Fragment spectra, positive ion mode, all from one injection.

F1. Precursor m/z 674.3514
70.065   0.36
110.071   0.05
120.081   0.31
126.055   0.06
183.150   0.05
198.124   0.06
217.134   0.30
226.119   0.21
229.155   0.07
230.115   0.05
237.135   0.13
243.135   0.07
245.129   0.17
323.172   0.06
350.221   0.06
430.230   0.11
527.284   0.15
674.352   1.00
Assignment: Likely CC(C)C(NC(=O)C(CO)NC(=O)C(CCC(N)=O)NC(=O)C1CCCN1C(=O)C1CCCN1C(=O)C(N)Cc1ccccc1)C(=O)O or a close isomer (C32H47N7O9, [M+H]+). It comes off at 262 s.
Candidates for C32H47N7O9 [M+H]+, with the chance of each: CC(C)C(NC(=O)C(CO)NC(=O)C(CCC(N)=O)NC(=O)C1CCCN1C(=O)C1CCCN1C(=O)C(N)Cc1ccccc1)C(=O)O, p=75% | something else, p=25%
Peaks: 70.065 = C4H8N+ | 110.071 = C5H8N3+ | 126.055 = C6H8NO2+ | 198.124 = C9H16N3O2+ | 217.134 = C13H17N2O+ | 226.119 = C10H16N3O3+ | 229.155 = C11H21N2O3+ | 230.115 = C10H12N7+ | 237.135 = C11H17N4O2+ | 243.135 = C12H15N6+ | 245.129 = C14H17N2O2+ | 430.230 = C18H32N5O7+ | 674.352 = C32H48N7O9+ (precursor)

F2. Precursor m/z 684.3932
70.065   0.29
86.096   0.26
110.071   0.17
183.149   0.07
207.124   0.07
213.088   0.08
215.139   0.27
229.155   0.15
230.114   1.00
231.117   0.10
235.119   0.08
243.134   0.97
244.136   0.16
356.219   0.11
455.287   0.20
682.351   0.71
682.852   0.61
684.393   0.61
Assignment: C31H54N7O10+; most likely C31H53N7O10 as [M+H]+. No structure assigned. Likely class: Carboxylic acids and derivatives. This scan alone may not settle the call. It comes off at 266 s.
Peaks: 70.065 = C4H8N+ | 86.096 = C5H12N+ | 110.071 = C5H8N3+ | 207.124 = C10H15N4O+ | 213.088 = C10H9N6+ | 215.139 = C10H19N2O3+ | 229.155 = C11H21N2O3+ | 230.114 = C9H16N3O4+ | 235.119 = C11H15N4O2+ | 455.287 = C22H39N4O6+ | 684.393 = C31H54N7O10+ (precursor)

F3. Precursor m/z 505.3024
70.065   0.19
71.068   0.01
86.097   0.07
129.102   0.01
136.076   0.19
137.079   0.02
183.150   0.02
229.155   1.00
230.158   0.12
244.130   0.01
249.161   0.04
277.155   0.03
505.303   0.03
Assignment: [M+H]+ of C26H40N4O6; a weak lead is CCC(C)C(NC(=O)C1CCCN1C(=O)C(NC(=O)C(N)Cc1ccc(O)cc1)C(C)CC)C(=O)O or something close to it. It comes off at 261 s.
Peaks: 70.065 = C4H8N+ | 86.097 = C5H12N+ | 136.076 = C8H10NO+ | 229.155 = C11H21N2O3+ | 249.161 = C14H21N2O2+ | 505.303 = C26H41N4O6+ (precursor)

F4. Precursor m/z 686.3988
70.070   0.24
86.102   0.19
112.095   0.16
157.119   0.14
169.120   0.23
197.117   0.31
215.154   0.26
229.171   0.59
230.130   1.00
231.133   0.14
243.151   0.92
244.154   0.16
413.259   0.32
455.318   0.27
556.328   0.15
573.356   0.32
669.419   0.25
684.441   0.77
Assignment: C33H52N9O7+; most likely C33H51N9O7 as [M+H]+. No structure assigned. This scan alone may not settle the call. It comes off at 258 s.
Candidates for C33H51N9O7 [M+H]+, with the chance of each: CCC(C)C(NC(=O)C1CCCN1C(=O)C(Cc1ccccc1)NC(=O)C1CCCN1C(=O)CNC(=O)C(N)CCCNC(=N)N)C(=O)O, p=30% | something else, p=70%
Peaks: 169.120 = C6H13N6+ | 197.117 = C11H17O3+ | 215.154 = C14H19N2+ | 229.171 = C15H21N2+ | 413.259 = C28H33N2O+

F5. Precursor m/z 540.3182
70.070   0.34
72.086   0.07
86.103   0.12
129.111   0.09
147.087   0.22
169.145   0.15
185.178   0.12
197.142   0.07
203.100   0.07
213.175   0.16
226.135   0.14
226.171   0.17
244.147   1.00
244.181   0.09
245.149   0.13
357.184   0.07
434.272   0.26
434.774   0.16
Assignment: Ion formula probably C29H42N5O5+. Another ion of the same compound would help confirm this. It comes off at 259 s.
Peaks: 147.087 = C4H11N4O2+ | 169.145 = C8H17N4+ | 226.135 = C16H18O+• | 226.171 = C17H22+• | 244.147 = C16H20O2+• | 244.181 = C15H22N3+

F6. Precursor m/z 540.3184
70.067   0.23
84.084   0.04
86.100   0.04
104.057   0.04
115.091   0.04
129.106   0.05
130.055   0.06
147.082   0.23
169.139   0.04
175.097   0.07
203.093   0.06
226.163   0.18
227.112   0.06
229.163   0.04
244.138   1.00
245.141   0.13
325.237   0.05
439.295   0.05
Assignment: Ion formula probably C29H42N5O5+. Another ion of the same compound would help confirm this. It comes off at 256 s.

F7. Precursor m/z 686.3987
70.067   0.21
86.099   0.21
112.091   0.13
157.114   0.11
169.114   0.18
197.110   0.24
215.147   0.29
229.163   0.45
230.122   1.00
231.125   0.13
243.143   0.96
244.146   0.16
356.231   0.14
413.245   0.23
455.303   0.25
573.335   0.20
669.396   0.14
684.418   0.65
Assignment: Ion formula probably C33H52N9O7+. This scan alone may not settle the call. It comes off at 255 s.

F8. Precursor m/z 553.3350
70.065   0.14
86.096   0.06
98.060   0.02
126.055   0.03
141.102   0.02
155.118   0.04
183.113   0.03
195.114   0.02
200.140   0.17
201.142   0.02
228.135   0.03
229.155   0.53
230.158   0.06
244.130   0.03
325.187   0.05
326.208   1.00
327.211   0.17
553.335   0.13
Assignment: [M+H]+ of C26H44N6O7; a weak lead is CCC(C)C(NC(=O)C(N)CC(N)=O)C(=O)N1CCCC1C(=O)N1CCCC1C(=O)NC(CC(C)C)C(=O)O or something close to it. It comes off at 267 s.
Candidates for C26H44N6O7 [M+H]+, with the chance of each: CCC(C)C(NC(=O)C(N)CC(N)=O)C(=O)N1CCCC1C(=O)N1CCCC1C(=O)NC(CC(C)C)C(=O)O, p=30% | CCC(C)C(NC(=O)C1CCCN1C(=O)C1CCCN1C(=O)C(NC(=O)C(N)CC(N)=O)C(C)CC)C(=O)O (in silico), p=10% | something else, p=60%
Peaks: 70.065 = C4H8N+ | 86.096 = C5H12N+ | 200.140 = C9H18N3O2+ | 229.155 = C11H21N2O3+ | 325.187 = C15H25N4O4+ | 326.208 = C16H28N3O4+ | 553.335 = C26H45N6O7+ (precursor)

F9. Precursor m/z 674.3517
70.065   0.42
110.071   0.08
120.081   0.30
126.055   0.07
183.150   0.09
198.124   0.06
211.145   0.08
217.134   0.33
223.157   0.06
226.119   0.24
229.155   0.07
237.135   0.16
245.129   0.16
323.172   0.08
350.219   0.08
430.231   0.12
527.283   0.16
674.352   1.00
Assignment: Likely CC(C)C(NC(=O)C(CO)NC(=O)C(CCC(N)=O)NC(=O)C1CCCN1C(=O)C1CCCN1C(=O)C(N)Cc1ccccc1)C(=O)O or a close isomer (C32H47N7O9, [M+H]+). It comes off at 263 s.
Candidates for C32H47N7O9 [M+H]+, with the chance of each: CC(C)C(NC(=O)C(CO)NC(=O)C(CCC(N)=O)NC(=O)C1CCCN1C(=O)C1CCCN1C(=O)C(N)Cc1ccccc1)C(=O)O, p=75% | something else, p=25%
Peaks: 70.065 = C4H8N+ | 110.071 = C5H8N3+ | 126.055 = C6H8NO2+ | 198.124 = C9H16N3O2+ | 211.145 = C11H19N2O2+ | 217.134 = C13H17N2O+ | 223.157 = C13H21NO2+• | 226.119 = C10H16N3O3+ | 229.155 = C11H21N2O3+ | 245.129 = C14H17N2O2+ | 323.172 = C15H23N4O4+ | 350.219 = C17H28N5O3+ | 527.283 = C23H39N6O8+ loss of C9H9NO | 674.352 = C32H48N7O9+ (precursor)

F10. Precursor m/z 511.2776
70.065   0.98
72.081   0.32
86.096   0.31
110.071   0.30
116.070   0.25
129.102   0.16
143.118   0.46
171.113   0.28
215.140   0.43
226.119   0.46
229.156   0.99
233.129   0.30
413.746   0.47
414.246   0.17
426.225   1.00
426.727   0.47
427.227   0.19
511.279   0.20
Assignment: Low-mass fragments fit 171.113 C8H15N2O2+, 143.118 C7H15N2O+, 129.102 C6H13N2O+, 116.070 C5H10NO2+, 110.071 C5H8N3+, 86.096 C5H12N+, 72.081 C4H10N+, 70.065 C4H8N+. It comes off at 263 s.

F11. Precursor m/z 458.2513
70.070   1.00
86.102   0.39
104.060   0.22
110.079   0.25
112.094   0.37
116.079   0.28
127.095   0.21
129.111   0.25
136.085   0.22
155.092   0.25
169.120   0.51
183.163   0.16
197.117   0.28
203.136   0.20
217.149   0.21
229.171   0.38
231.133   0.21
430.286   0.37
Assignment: Ion formula probably C22H32N7O4+. This scan alone may not settle the call. It comes off at 259 s.

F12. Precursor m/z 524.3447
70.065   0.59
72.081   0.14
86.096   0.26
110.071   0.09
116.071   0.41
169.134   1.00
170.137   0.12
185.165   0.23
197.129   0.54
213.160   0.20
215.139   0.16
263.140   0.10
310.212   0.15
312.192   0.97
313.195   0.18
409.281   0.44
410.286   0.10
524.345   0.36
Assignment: [M+H]+ of C26H45N5O6; a weak lead is CC(C)CC(NC(=O)C(N)C(C)C)C(=O)N1CCCC1C(=O)NC(C(=O)N1CCCC1C(=O)O)C(C)C or something close to it. Likely class: Polypeptides. It comes off at 264 s.
Candidates for C26H45N5O6 [M+H]+, with the chance of each: CC(C)CC(NC(=O)C(N)C(C)C)C(=O)N1CCCC1C(=O)NC(C(=O)N1CCCC1C(=O)O)C(C)C, p=59% | CCC(C)C(NC(=O)C(N)C(C)C)C(=O)N1CCCC1C(=O)NC(C(=O)N1CCCC1C(=O)O)C(C)C (in silico), p=3% | something else, p=38%
Peaks: 70.065 = C4H8N+ | 72.081 = C4H10N+ | 86.096 = C5H12N+ | 110.071 = C5H8N3+ | 116.071 = C5H10NO2+ | 169.134 = C9H17N2O+ | 185.165 = C10H21N2O+ | 197.129 = C10H17N2O2+ | 213.160 = C11H21N2O2+ | 215.139 = C10H19N2O3+ | 263.140 = C14H19N2O3+ | 310.212 = C16H28N3O3+ | 312.192 = C15H26N3O4+ | 409.281 = C21H37N4O4+ loss of C5H9NO2 | 524.345 = C26H46N5O6+ (precursor)

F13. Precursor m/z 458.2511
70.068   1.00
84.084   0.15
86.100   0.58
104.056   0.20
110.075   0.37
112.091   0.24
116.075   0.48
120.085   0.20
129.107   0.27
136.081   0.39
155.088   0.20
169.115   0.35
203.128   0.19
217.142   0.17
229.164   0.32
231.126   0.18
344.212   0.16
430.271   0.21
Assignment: Ion formula probably C22H32N7O4+. This scan alone may not settle the call. Much of the strong signal is not assigned to this ion. It comes off at 260 s.

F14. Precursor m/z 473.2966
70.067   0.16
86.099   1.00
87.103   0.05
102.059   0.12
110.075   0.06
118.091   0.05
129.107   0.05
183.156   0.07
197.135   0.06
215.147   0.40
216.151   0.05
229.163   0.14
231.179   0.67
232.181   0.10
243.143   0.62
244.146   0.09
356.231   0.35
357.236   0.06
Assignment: Ion formula probably C22H41N4O7+. This scan alone may not settle the call. Much of the strong signal is not assigned to this ion. It comes off at 260 s.

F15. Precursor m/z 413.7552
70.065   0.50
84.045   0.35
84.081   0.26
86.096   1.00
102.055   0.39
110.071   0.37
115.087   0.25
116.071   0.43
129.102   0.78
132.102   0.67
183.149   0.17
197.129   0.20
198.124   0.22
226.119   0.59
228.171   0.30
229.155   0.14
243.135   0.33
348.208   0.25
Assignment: Low-mass fragments fit 132.102 C6H14NO2+, 129.102 C6H13N2O+, 116.071 C5H10NO2+, 115.087 C5H11N2O+, 110.071 C5H8N3+, 102.055 C4H8NO2+, 86.096 C5H12N+, 84.081 C5H10N+, 84.045 C4H6NO+, 70.065 C4H8N+. It comes off at 264 s.

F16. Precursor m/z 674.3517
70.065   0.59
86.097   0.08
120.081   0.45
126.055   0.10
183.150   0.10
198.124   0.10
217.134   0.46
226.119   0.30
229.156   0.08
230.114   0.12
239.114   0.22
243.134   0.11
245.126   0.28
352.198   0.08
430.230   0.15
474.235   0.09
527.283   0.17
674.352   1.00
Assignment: Likely CC(C)C(NC(=O)C(CO)NC(=O)C(CCC(N)=O)NC(=O)C1CCCN1C(=O)C1CCCN1C(=O)C(N)Cc1ccccc1)C(=O)O or a close isomer (C32H47N7O9, [M+H]+). Likely class: Polypeptides. It comes off at 255 s.
Candidates for C32H47N7O9 [M+H]+, with the chance of each: CC(C)C(NC(=O)C(CO)NC(=O)C(CCC(N)=O)NC(=O)C1CCCN1C(=O)C1CCCN1C(=O)C(N)Cc1ccccc1)C(=O)O, p=74% | something else, p=26%
Peaks: 70.065 = C4H8N+ | 86.097 = C5H12N+ | 126.055 = C6H8NO2+ | 198.124 = C9H16N3O2+ | 217.134 = C13H17N2O+ | 226.119 = C10H16N3O3+ | 229.156 = C11H21N2O3+ | 230.114 = C9H16N3O4+ | 239.114 = C10H15N4O3+ | 352.198 = C16H26N5O4+ | 430.230 = C18H32N5O7+ | 474.235 = C23H32N5O6+ | 527.283 = C23H39N6O8+ loss of C9H9NO | 674.352 = C32H48N7O9+ (precursor)

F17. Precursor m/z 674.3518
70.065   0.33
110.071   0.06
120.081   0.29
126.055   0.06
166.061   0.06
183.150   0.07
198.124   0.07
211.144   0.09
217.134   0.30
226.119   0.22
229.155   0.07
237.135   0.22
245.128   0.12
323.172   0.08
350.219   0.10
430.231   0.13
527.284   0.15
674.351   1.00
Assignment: Likely CC(C)C(NC(=O)C(CO)NC(=O)C(CCC(N)=O)NC(=O)C1CCCN1C(=O)C1CCCN1C(=O)C(N)Cc1ccccc1)C(=O)O or a close isomer (C32H47N7O9, [M+H]+). It comes off at 264 s.
Candidates for C32H47N7O9 [M+H]+, with the chance of each: CC(C)C(NC(=O)C(CO)NC(=O)C(CCC(N)=O)NC(=O)C1CCCN1C(=O)C1CCCN1C(=O)C(N)Cc1ccccc1)C(=O)O, p=75% | something else, p=25%
Peaks: 70.065 = C4H8N+ | 110.071 = C5H8N3+ | 126.055 = C6H8NO2+ | 166.061 = C7H8N3O2+ | 198.124 = C9H16N3O2+ | 211.144 = C11H19N2O2+ | 217.134 = C13H17N2O+ | 226.119 = C10H16N3O3+ | 229.155 = C11H21N2O3+ | 237.135 = C11H17N4O2+ | 245.128 = C14H17N2O2+ | 350.219 = C17H28N5O3+ | 674.351 = C32H48N7O9+ (precursor)

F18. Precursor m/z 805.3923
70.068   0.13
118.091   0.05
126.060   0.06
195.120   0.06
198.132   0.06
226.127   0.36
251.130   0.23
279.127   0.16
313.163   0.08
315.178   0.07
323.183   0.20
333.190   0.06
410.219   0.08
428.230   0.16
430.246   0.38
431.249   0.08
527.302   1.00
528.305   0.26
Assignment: C37H57N8O10S+; most likely C37H56N8O10S as [M+H]+. No structure assigned. This scan alone may not settle the call. It comes off at 256 s.
Candidates for C37H56N8O10S [M+H]+, with the chance of each: CSCCC(N)C(=O)NC(Cc1ccccc1)C(=O)N1CCCC1C(=O)N1CCCC1C(=O)NC(CCC(N)=O)C(=O)NC(CO)C(=O)NC(C(=O)O)C(C)C (in silico), p=15% | something else, p=85%
Peaks: 333.190 = C16H29O7+

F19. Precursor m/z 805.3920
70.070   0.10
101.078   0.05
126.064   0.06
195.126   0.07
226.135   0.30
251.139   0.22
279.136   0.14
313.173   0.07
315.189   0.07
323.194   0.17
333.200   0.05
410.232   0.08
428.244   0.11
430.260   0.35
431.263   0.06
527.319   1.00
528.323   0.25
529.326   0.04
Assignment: C37H57N8O10S+; most likely C37H56N8O10S as [M+H]+. No structure assigned. This scan alone may not settle the call. It comes off at 258 s.
Candidates for C37H56N8O10S [M+H]+, with the chance of each: CSCCC(N)C(=O)NC(Cc1ccccc1)C(=O)N1CCCC1C(=O)N1CCCC1C(=O)NC(CCC(N)=O)C(=O)NC(CO)C(=O)NC(C(=O)O)C(C)C (in silico), p=15% | something else, p=85%
Peaks: 195.126 = C6H19N4OS+ | 226.135 = C14H16N3+ | 323.194 = C13H23N8O2+

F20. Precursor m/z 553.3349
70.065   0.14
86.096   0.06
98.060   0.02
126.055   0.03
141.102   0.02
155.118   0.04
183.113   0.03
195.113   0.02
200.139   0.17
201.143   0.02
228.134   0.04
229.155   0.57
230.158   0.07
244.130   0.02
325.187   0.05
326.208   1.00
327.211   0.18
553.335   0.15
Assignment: [M+H]+ of C26H44N6O7; a weak lead is CCC(C)C(NC(=O)C(N)CC(N)=O)C(=O)N1CCCC1C(=O)N1CCCC1C(=O)NC(CC(C)C)C(=O)O or something close to it. Likely class: Polypeptides. It comes off at 264 s.
Candidates for C26H44N6O7 [M+H]+, with the chance of each: CCC(C)C(NC(=O)C(N)CC(N)=O)C(=O)N1CCCC1C(=O)N1CCCC1C(=O)NC(CC(C)C)C(=O)O, p=30% | CCC(C)C(NC(=O)C1CCCN1C(=O)C1CCCN1C(=O)C(NC(=O)C(N)CC(N)=O)C(C)CC)C(=O)O (in silico), p=10% | something else, p=60%
Peaks: 70.065 = C4H8N+ | 86.096 = C5H12N+ | 200.139 = C9H18N3O2+ | 229.155 = C11H21N2O3+ | 325.187 = C15H25N4O4+ | 326.208 = C16H28N3O4+ | 553.335 = C26H45N6O7+ (precursor)

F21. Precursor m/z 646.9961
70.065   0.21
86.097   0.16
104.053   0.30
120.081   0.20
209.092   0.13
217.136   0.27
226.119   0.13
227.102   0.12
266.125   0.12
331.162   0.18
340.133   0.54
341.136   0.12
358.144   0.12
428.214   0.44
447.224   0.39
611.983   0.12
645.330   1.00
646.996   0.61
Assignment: Low-mass fragments fit 86.097 C5H12N+, 70.065 C4H8N+. It comes off at 266 s.

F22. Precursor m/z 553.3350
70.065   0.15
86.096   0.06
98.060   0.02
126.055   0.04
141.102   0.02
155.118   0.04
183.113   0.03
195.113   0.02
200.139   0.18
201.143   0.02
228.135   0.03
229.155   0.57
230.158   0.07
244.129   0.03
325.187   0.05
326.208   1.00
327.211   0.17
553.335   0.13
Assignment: [M+H]+ of C26H44N6O7; a weak lead is CCC(C)C(NC(=O)C(N)CC(N)=O)C(=O)N1CCCC1C(=O)N1CCCC1C(=O)NC(CC(C)C)C(=O)O or something close to it. Likely class: Polypeptides. It comes off at 265 s.
Candidates for C26H44N6O7 [M+H]+, with the chance of each: CCC(C)C(NC(=O)C(N)CC(N)=O)C(=O)N1CCCC1C(=O)N1CCCC1C(=O)NC(CC(C)C)C(=O)O, p=30% | CCC(C)C(NC(=O)C1CCCN1C(=O)C1CCCN1C(=O)C(NC(=O)C(N)CC(N)=O)C(C)CC)C(=O)O (in silico), p=10% | something else, p=60%
Peaks: 70.065 = C4H8N+ | 86.096 = C5H12N+ | 200.139 = C9H18N3O2+ | 229.155 = C11H21N2O3+ | 325.187 = C15H25N4O4+ | 326.208 = C16H28N3O4+ | 553.335 = C26H45N6O7+ (precursor)

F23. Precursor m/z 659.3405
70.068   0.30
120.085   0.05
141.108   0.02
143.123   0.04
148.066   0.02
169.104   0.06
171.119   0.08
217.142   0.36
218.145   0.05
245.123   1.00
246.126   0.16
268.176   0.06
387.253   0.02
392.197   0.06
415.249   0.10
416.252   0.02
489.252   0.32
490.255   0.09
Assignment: Composition C32H47N6O9+; not identified further. This scan alone may not settle the call. It comes off at 255 s.

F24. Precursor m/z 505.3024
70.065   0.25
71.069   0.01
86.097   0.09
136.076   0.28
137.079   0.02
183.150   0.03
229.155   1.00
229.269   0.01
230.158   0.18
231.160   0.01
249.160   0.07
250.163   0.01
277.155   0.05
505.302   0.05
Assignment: [M+H]+ of C26H40N4O6; a weak lead is CCC(C)C(NC(=O)C1CCCN1C(=O)C(NC(=O)C(N)Cc1ccc(O)cc1)C(C)CC)C(=O)O or something close to it. It comes off at 264 s.
Peaks: 70.065 = C4H8N+ | 86.097 = C5H12N+ | 136.076 = C8H10NO+ | 229.155 = C11H21N2O3+ | 249.160 = C14H21N2O2+ | 277.155 = C15H21N2O3+ | 505.302 = C26H41N4O6+ (precursor)

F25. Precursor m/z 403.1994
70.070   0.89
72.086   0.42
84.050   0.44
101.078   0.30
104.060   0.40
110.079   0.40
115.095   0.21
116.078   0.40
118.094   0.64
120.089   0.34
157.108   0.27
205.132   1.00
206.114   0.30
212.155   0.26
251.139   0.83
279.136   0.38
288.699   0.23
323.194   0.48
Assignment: Low-mass fragments fit 157.108 C6H13N4O+. It comes off at 257 s.

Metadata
MS platform: impact
This injection: run type: blank
Project: Burkholderia trimethoprim LB
